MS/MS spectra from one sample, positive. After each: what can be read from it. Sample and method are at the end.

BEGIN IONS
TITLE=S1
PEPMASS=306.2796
72.0441 621 C3H6NO+
77.0394 392 C6H5+
79.0529 217
81.0700 527 C6H9+
91.0536 273 C7H7+
93.0716 300
95.0494 260 C6H7O+
95.0851 945 C7H11+
100.0765 326 C5H10NO+
105.0705 372 C8H9+
107.0852 685 C8H11+
109.1024 442 C8H13+
114.0948 336
121.1029 356
128.1089 305
142.1244 499
165.1280 210 C11H17O+
170.1549 845 C10H20NO+
199.1457 230
212.2051 250
291.2347 999
306.2813 819 C20H36NO+ (precursor)
END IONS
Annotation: Ion formula C20H36NO+; adduct and structure open. A better scan would help confirm this. Estimated probability 0.97. Observed at 9.8 min. Collision energy 15.

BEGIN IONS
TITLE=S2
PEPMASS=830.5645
89.0590 33
146.9826 62 C2H5NaO4P+
184.0738 35
341.3061 30 C21H41O3+
479.5255 19
501.3348 18
625.5096 25
625.5190 17
626.5206 29
647.5001 667
648.5029 370
649.5065 88
771.4550 17
771.4755 55
771.4934 313 C43H73NaO8P+ (loss of C3H9N)
772.4788 42
772.4968 97
773.4897 45
773.5101 63 C43H75NaO8P+ (loss of C3H7N)
775.4860 24
814.8968 24
830.5657 999 C46H82NNaO8P+ (precursor)
END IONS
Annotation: Likely the lipid PC 38:5 (C46H82NO8P, [M+Na]+). A better scan would help confirm this. Estimated probability 0.88. The spectrum may be mixed. Observed at 9.9 min. Collision energy 15.

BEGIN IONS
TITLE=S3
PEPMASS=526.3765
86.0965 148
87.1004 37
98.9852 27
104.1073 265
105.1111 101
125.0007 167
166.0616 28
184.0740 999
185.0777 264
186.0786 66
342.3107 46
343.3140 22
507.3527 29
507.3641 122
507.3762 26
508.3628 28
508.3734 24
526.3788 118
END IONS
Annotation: Ion formula C26H55NO7P+; adduct and structure open. What was isolated is the M+2 isotope of that ion. Estimated probability 0.95. Observed at 9.6 min. Collision energy 15.

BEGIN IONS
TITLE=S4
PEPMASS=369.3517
79.0534 205 C6H7+
81.0709 182 C6H9+
91.0533 247 C7H7+
93.0696 322 C7H9+
105.0704 747 C8H9+
109.1025 170 C8H13+
117.0691 297 C9H9+
119.0862 263 C9H11+
133.1005 185 C10H13+
135.1176 628 C10H15+
145.1001 175
147.1166 999 C11H15+
148.1225 214
149.1313 170
161.1329 564 C12H17+
163.1496 184 C12H19+
175.1511 368
187.1519 238
193.1968 177 C14H25+
201.1622 177
273.2577 258 C20H33+ (loss of C7H12)
369.3524 902 C27H45+ (precursor)
END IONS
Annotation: Best ion formula, uncertain: C27H45+. Estimated probability 0.80. Observed at 10.0 min. Collision energy 15.

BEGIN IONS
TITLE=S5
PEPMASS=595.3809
243.1204 8 C10H20NaO5+
469.2423 7 C22H38NaO9+
509.2701 13 C25H42NaO9+ (loss of C6H14)
595.3807 999 C31H56NaO9+ (precursor)
END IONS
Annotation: Ion C31H56NaO9+, likely [M+Na]+ of C31H56O9; structure open. Another ion of the same compound would help confirm this. Estimated probability 0.73. Observed at 9.4 min. Collision energy 15.

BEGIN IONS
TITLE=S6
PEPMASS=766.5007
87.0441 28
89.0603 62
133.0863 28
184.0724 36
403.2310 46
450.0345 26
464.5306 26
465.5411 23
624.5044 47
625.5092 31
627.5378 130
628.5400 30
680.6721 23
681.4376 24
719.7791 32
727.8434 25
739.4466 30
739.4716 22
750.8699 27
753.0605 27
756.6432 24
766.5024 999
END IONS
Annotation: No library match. No formula scored well. The spectrum may be mixed. Observed at 9.7 min. Collision energy 15.

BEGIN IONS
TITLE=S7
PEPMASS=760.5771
86.0968 88 C5H12N+
125.0002 81 C2H6O4P+
184.0739 999 C5H15NO4P+
185.0771 164
186.0785 36
760.5756 122
END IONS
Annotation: Ion C42H83NO8P+, likely [M+H]+ of C42H82NO8P; structure open. Class: Glycerophospholipids. A better scan would help confirm this. Estimated probability 0.79. Observed at 10.0 min. Collision energy 15.

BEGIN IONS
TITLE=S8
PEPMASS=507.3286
171.0630 6 C6H12NaO4+
243.1206 7 C10H20NaO5+
381.1884 11 C18H30NaO7+
421.2193 26 C21H34NaO7+ (loss of C6H14)
422.2223 7
507.3288 999 C27H48NaO7+ (precursor)
END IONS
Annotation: Best ion formula, uncertain: C27H48NaO7+. Estimated probability 0.64. Observed at 9.3 min. Collision energy 15.

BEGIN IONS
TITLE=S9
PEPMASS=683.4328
597.3237 23 C29H50NaO11+ (loss of C6H14)
598.3270 7
683.4326 999 C35H64NaO11+ (precursor)
END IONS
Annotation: Tentatively CCCCCCCCCc1ccc(OCCOCCOCCOCCOCCOCCOCCOCCOCCOCCO)cc1 (C35H64O11, [M+Na]+). Another ion of the same compound would help confirm this. Estimated probability 0.62. Observed at 9.3 min. Collision energy 15.

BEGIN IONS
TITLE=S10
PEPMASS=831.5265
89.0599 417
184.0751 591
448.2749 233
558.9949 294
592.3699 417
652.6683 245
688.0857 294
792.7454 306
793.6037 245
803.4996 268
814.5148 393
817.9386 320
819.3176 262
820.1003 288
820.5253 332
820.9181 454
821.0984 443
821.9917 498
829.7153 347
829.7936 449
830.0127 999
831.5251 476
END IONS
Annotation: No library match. No formula scored well. The spectrum may be mixed. Observed at 10.4 min. Collision energy 15.

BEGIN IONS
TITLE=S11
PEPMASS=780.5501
86.0964 10
146.9823 81 C2H5NaO4P+
184.0735 26
441.2369 9
465.2359 17
575.5028 145
576.5068 60
597.4839 443
598.4877 193
599.4908 41
721.4758 348 C39H71NaO8P+ (loss of C3H9N)
722.4793 158
723.4822 37
780.5496 999 C42H80NNaO8P+ (precursor)
END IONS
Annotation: Tentatively the lipid PC 34:2 (C42H80NO8P, [M+Na]+). Estimated probability 0.60. Observed at 10.3 min. Collision energy 15.

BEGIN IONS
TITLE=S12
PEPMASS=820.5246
86.0967 82 C5H12N+
89.0602 43
124.9988 41
133.0857 16
162.9561 17
184.0738 605
185.0785 46
313.2771 20
572.7505 23
637.4567 53
761.4520 471 C39H72KNaO8P+ (loss of C3H9N)
762.4529 194
763.4533 64
763.4693 40 C39H74KNaO8P+ (loss of C3H7N)
764.4581 20
779.4903 20
795.1651 18
804.7670 17
808.5845 18
811.4943 16
820.5220 999 C42H81KNNaO8P+ (precursor)
END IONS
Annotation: Best ion formula, uncertain: C42H81KNNaO8P+. Another ion of the same compound would help confirm this. Estimated probability 0.58. The spectrum may be mixed. Observed at 9.8 min. Collision energy 15.

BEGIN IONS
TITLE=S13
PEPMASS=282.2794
72.0450 138 C3H6NO+
79.0540 29 C6H7+
81.0701 16 C6H9+
93.0705 23 C7H9+
100.0775 36
114.0921 235 C6H12NO+
128.1079 186 C7H14NO+
133.1017 20 C10H13+
134.0955 73
134.1001 107
142.1223 176 C8H16NO+
156.1374 102 C9H18NO+
170.1534 18 C10H20NO+
170.1572 20
184.1701 52 C11H22NO+ (loss of C7H14)
198.1852 90 C12H24NO+ (loss of C6H12)
211.1337 17
212.1965 18
224.0892 16
226.2161 23 C14H28NO+ (loss of C4H8)
240.2740 18
282.2797 999 C18H36NO+ (precursor)
END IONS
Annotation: Best ion formula, uncertain: C18H36NO+. Estimated probability 0.80. Observed at 10.0 min. Collision energy 15.

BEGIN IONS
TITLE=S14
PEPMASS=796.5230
86.0966 22 C5H12N+
162.9567 16
184.0732 26
575.5027 26 C37H67O4+
576.5094 18
613.4582 43
614.4580 15
737.4512 537 C39H71KO8P+ (loss of C3H9N)
738.4540 261
739.4421 32
739.4556 79
740.4626 25 C38H72KNO8P+ (loss of C4H8)
796.5245 999 C42H80KNO8P+ (precursor)
END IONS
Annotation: Likely the lipid PC 34:2 (C42H80NO8P, [M+K]+). Another ion of the same compound would help confirm this. Estimated probability 0.89. Observed at 10.3 min. Collision energy 15.

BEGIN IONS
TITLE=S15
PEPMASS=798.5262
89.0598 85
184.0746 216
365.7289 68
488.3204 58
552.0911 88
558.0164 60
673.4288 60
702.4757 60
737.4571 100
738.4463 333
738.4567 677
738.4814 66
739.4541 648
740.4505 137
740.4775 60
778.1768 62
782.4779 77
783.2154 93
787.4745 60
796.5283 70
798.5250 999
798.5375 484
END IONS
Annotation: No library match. No formula scored well. Neutral losses: C3H9N to 739.4541. The spectrum may be mixed. Observed at 10.3 min. Collision energy 15.

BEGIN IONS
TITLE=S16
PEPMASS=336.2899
67.0559 185
72.0436 146 C3H6NO+
91.0540 398 C7H7+
93.0711 321 C7H9+
105.0724 122
114.0918 117 C6H12NO+
119.0863 225 C9H11+
121.1014 156 C9H13+
149.0260 207
156.1405 125
165.0712 129
165.1281 506 C11H17O+
175.1490 204 C13H19+
182.1563 212
215.1798 143
238.2164 940 C15H28NO+ (loss of C6H10O)
239.2200 429
291.2321 999 C19H31O2+ (loss of C2H7N)
292.2342 173
308.7943 130
314.7078 125
336.2908 804 C21H38NO2+ (precursor)
END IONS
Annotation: Best ion formula, uncertain: C21H38NO2+. A better scan would help confirm this. Estimated probability 0.78. Observed at 9.9 min. Collision energy 15.

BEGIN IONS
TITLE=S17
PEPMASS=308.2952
67.0544 38 C5H7+
72.0447 424 C3H6NO+
81.0702 95 C6H9+
91.0543 42 C7H7+
93.0703 43 C7H9+
95.0857 136 C7H11+
100.0762 95 C5H10NO+
105.0700 48 C8H9+
109.1017 91 C8H13+
114.0918 293 C6H12NO+
121.1018 37 C9H13+
128.1075 239 C7H14NO+
142.1234 237 C8H16NO+
156.1388 163 C9H18NO+
168.1396 38 C10H18NO+
170.1547 123 C10H20NO+
182.1546 40 C11H20NO+
184.1705 101 C11H22NO+
198.1855 77 C12H24NO+
212.2013 51 C13H26NO+ (loss of C7H12)
226.2171 75 C14H28NO+ (loss of C6H10)
308.2953 999 C20H38NO+ (precursor)
END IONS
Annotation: Tentatively the lipid FA 18:2 amide of dimethylamine (C20H37NO, [M+H]+). Estimated probability 0.59. Observed at 10.1 min. Collision energy 15.

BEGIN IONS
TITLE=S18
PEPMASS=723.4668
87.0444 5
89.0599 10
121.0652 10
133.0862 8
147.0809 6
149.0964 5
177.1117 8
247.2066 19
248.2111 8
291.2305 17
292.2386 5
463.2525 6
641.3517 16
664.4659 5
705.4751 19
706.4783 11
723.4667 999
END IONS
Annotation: Likely multiply charged ion. Another ion of the same compound would help confirm this. Estimated probability 0.90. The spectrum may be mixed. Observed at 9.2 min. Collision energy 15.

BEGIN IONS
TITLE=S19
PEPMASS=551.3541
199.0945 7 C8H16NaO4+
287.1466 6 C12H24NaO6+
425.2135 6 C20H34NaO8+
465.2451 28 C23H38NaO8+ (loss of C6H14)
466.2484 7
551.3540 999 C29H52NaO8+ (precursor)
END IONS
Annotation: Best ion formula, uncertain: C29H52NaO8+. Estimated probability 0.55. Observed at 9.3 min. Collision energy 15.
Ranked candidates for C29H52O8 [M+Na]+: CCCCCCC(C)(C)c1ccc(OCCOCCOCCOCCOCCOCCOCCO)cc1 0.30; something else 0.70

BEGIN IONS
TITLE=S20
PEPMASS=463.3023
215.0889 6 C8H16NaO5+
337.1626 18 C16H26NaO6+
377.1965 7 C19H30NaO6+ (loss of C6H14)
463.3026 999 C25H44NaO6+ (precursor)
END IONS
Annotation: Ion C25H44NaO6+, likely [M+Na]+ of C25H44O6; structure open. A better scan would help confirm this. Estimated probability 0.91. Observed at 9.4 min. Collision energy 15.
Ranked candidates for C25H44O6 [M+Na]+: CCCCCCC(C)(C)c1ccc(OCCOCCOCCOCCOCCO)cc1 0.25; CCC(C)(CC(C)(C)C)c1ccc(OCCOCCOCCOCCOCCO)cc1 (in silico) 0.03; something else 0.72

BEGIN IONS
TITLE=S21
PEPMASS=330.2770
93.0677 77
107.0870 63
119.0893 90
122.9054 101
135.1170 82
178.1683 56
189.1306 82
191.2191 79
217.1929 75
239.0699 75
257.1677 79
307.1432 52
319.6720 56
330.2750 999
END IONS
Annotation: Ion formula C20H37NNaO+; adduct and structure open. Another ion of the same compound would help confirm this. Observed at 10.1 min. Collision energy 15.

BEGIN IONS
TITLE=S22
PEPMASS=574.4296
77.0377 34 C6H5+
89.0603 165
93.0702 87 C7H9+
119.0857 33 C9H11+
121.0648 216 C8H9O+
133.0859 97
135.0798 47 C9H11O+
147.0814 53 C10H11O+
165.0914 92 C10H13O2+
177.1108 65
209.1179 42 C12H17O3+
247.2047 234 C17H27O+
248.2093 81
291.2323 202 C19H31O2+
315.1750 34
335.2579 37
403.2293 159
404.2355 56
529.3733 323 C29H53O8+ (loss of C2H7N)
530.3801 141
540.3629 31
574.4304 999 C31H60NO8+ (precursor)
END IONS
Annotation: [M+NH4]+ of C31H56O8; a weak lead is CCCCCCCCCc1ccc(OCCOCCOCCOCCOCCOCCOCCOCC)cc1 or something close to it. Estimated probability 0.51. Observed at 9.4 min. Collision energy 15.

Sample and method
MS platform: Waters SYNAPT G2-S
